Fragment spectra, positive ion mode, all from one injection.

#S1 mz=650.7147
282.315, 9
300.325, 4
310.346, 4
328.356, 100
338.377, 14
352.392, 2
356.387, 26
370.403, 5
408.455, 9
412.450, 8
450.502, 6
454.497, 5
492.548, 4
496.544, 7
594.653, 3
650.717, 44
Best ion formula, uncertain: C44H92NO+. It comes off at 74.1 min.
Peak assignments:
  650.717 = C44H92NO+ (precursor)
  496.544 = C33H70NO+
  454.497 = C30H64NO+
  450.502 = C31H64N+
  412.450 = C27H58NO+
  408.455 = C28H58N+
  370.403 = C24H52NO+
  356.387 = C23H50NO+
  338.377 = C23H48N+
  328.356 = C21H46NO+
  300.325 = C19H42NO+
  282.315 = C19H40N+

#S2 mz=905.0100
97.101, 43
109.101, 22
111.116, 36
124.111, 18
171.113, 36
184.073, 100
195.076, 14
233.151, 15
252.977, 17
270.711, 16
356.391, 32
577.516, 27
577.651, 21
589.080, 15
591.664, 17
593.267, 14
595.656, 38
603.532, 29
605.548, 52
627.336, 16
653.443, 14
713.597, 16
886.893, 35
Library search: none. Formula: undetermined. Fragments with one fitting formula: 124.111 C8H14N+, 111.116 C8H15+, 109.101 C8H13+, 97.101 C7H13+. It comes off at 74.2 min.

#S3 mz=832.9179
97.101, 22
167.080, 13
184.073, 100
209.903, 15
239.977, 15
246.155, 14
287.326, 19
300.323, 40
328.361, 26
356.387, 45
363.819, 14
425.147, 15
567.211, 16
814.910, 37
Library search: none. Formula: undetermined. Precursor loses H2O to 814.910. Fragments with one fitting formula: 97.101 C7H13+. It comes off at 74.2 min.

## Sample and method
Organism: Homo sapiens
MS platform: LTQ Orbitrap Velos
Method: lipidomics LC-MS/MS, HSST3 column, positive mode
Time: 0 h
Material: primary lung fibroblasts
Treatment: mock infection (control)
Dataset: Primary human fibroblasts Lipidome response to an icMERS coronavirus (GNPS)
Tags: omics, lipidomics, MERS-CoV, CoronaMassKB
